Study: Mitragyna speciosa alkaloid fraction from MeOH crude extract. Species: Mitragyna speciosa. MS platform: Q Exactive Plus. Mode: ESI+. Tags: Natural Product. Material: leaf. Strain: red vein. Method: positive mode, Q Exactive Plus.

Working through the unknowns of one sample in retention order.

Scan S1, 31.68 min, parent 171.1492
55.0547 , 4 [C4H7+]
72.0447 , 48 [C3H6NO+]
73.0480 , 2
83.0858 , 13 [C6H11+]
88.0759 , 3 [C4H10NO+]
88.9528 , 3
89.0712 , 69 [C3H9N2O+]
90.0743 , 2
171.1491 , 100 [precursor]
Assignment: Ion C9H19N2O+, likely [M+H]+ of C9H18N2O; structure open.
Candidates for C9H18N2O [M+H]+, with the chance of each: 3-Cyclohexyl-1,1-dimethylurea, CN(C)C(=O)NC1CCCCC1 (14%); other (86%)

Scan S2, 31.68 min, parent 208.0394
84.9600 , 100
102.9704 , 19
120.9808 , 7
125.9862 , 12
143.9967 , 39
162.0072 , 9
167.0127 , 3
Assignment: Reads as calcium adduct ion (CaC7H10N3O2+).

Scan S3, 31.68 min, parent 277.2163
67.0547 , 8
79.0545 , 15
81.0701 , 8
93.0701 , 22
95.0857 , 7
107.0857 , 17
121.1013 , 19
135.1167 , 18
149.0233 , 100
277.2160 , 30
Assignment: Composition C18H29O2+; not identified further.

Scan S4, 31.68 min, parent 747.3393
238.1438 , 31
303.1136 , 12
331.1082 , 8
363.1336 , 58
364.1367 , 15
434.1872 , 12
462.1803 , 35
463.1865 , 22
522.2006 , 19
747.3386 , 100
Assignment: No confident formula. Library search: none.

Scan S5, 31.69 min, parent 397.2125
108.0809 , 10 [C7H10N+]
174.0913 , 68 [C11H12NO+]
175.0947 , 7
200.1068 , 13 [C13H14NO+]
224.1282 , 11 [C12H18NO3+]
236.1279 , 15 [C13H18NO3+]
255.1491 , 15 [C16H19N2O+]
281.1646 , 9 [C18H21N2O+]
395.1967 , 8
397.2121 , 100 [precursor]
Assignment: [M+H]+ of C23H28N2O4; a weak lead is Paynantheine, C=CC1CN2CCc3c([nH]c4cccc(OC)c34)C2CC1C(=COC)C(=O)OC or something close to it.
Candidates for C23H28N2O4 [M+H]+, with the chance of each: Paynantheine, C=CC1CN2CCc3c([nH]c4cccc(OC)c34)C2CC1C(=COC)C(=O)OC (20%); other (80%)

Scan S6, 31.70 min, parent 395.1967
108.0807 , 18 [C7H10N+]
166.0860 , 14 [C9H12NO2+]
174.0912 , 99 [C11H12NO+]
176.1068 , 10 [C11H14NO+]
200.1070 , 25 [C13H14NO+]
224.1279 , 20 [C12H18NO3+]
236.1281 , 32 [C13H18NO3+]
255.1491 , 23 [C16H19N2O+]
281.1647 , 19 [C18H21N2O+]
395.1971 , 100 [precursor]
Assignment: Ion C23H27N2O4+, likely [M+H]+ of C23H26N2O4; structure open.

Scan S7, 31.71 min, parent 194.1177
58.0656 , 15 [C3H8N+]
71.9522 , 16
89.0599 , 38
107.0493 , 3 [C7H7O+]
107.0705 , 3
130.9888 , 9
133.0858 , 8
135.0440 , 55 [C8H7O2+]
136.0474 , 3
194.1175 , 100 [precursor]
Assignment: Composition C11H16NO2+; not identified further. This scan alone may not settle the call.
Candidates for C11H16NO2 [M]+, with the chance of each: (4-carboxyphenyl)methyl-trimethylazanium, C[N+](C)(C)Cc1ccc(C(=O)O)cc1 (37%); other (63%)

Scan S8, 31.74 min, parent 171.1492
55.0546 , 3 [C4H7+]
72.0447 , 50 [C3H6NO+]
73.0481 , 2
83.0858 , 12 [C6H11+]
88.0758 , 3 [C4H10NO+]
88.9527 , 3
89.0712 , 73 [C3H9N2O+]
90.0747 , 2
111.0553 , 2
171.1490 , 100 [precursor]
Assignment: Ion C9H19N2O+, likely [M+H]+ of C9H18N2O; structure open.
Candidates for C9H18N2O [M+H]+, with the chance of each: 3-Cyclohexyl-1,1-dimethylurea, CN(C)C(=O)NC1CCCCC1 (14%); other (86%)

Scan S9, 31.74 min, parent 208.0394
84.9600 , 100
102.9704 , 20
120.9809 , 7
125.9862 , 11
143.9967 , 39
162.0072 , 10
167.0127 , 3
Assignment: Reads as calcium adduct ion (CaC7H10N3O2+).

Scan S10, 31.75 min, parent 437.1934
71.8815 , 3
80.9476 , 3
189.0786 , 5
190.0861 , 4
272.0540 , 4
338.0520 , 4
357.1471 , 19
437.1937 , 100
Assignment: No confident formula. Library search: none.

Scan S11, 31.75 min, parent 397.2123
108.0808 , 13 [C7H10N+]
166.0861 , 9 [C9H12NO2+]
174.0912 , 71 [C11H12NO+]
175.0947 , 9
200.1069 , 17 [C13H14NO+]
224.1280 , 17 [C12H18NO3+]
236.1280 , 19 [C13H18NO3+]
255.1489 , 19 [C16H19N2O+]
281.1648 , 10 [C18H21N2O+]
397.2119 , 100 [precursor]
Assignment: [M+H]+ of C23H28N2O4; a weak lead is Paynantheine, C=CC1CN2CCc3c([nH]c4cccc(OC)c34)C2CC1C(=COC)C(=O)OC or something close to it.
Candidates for C23H28N2O4 [M+H]+, with the chance of each: Paynantheine, C=CC1CN2CCc3c([nH]c4cccc(OC)c34)C2CC1C(=COC)C(=O)OC (20%); other (80%)

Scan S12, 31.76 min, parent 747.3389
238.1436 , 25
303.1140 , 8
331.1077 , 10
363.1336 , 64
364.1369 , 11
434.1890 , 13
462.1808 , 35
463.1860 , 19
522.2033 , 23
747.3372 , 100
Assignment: No confident formula. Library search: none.

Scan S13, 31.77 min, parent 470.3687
57.0703 , 17 [C4H9+]
71.0859 , 33 [C5H11+]
85.1015 , 19 [C6H13+]
89.0599 , 100 [C4H9O2+]
133.0858 , 39 [C6H13O3+]
177.1125 , 11 [C8H17O4+]
327.1992 , 8
453.3415 , 50 [C23H49O8+]
454.3470 , 17
470.3705 , 17 [precursor]
Assignment: [M+NH4]+ of C23H48O8; a weak lead is CCCCCCCCCOCCOCCOCCOCCOCCOCCOCCO or something close to it. Likely class: Organooxygen compounds.
Candidates for C23H48O8 [M+NH4]+, with the chance of each: CCCCCCCCCOCCOCCOCCOCCOCCOCCOCCO (39%); other (61%)

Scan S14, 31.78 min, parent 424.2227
159.0676 , 7
174.0912 , 100 [C11H12NO+]
175.0947 , 13
263.1390 , 4 [C14H19N2O3+]
424.2230 , 27 [precursor]
Assignment: Ion C24H30N3O4+, likely [M+H]+ of C24H29N3O4; structure open.

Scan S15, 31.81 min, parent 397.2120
108.0808 , 12 [C7H10N+]
166.0862 , 9 [C9H12NO2+]
174.0912 , 65 [C11H12NO+]
175.0948 , 9
176.1069 , 7 [C11H14NO+]
200.1069 , 17 [C13H14NO+]
224.1279 , 14 [C12H18NO3+]
236.1279 , 18 [C13H18NO3+]
255.1492 , 17 [C16H19N2O+]
397.2119 , 100 [precursor]
Assignment: [M+H]+ of C23H28N2O4; a weak lead is Paynantheine, C=CC1CN2CCc3c([nH]c4cccc(OC)c34)C2CC1C(=COC)C(=O)OC or something close to it.
Candidates for C23H28N2O4 [M+H]+, with the chance of each: Paynantheine, C=CC1CN2CCc3c([nH]c4cccc(OC)c34)C2CC1C(=COC)C(=O)OC (20%); other (80%)
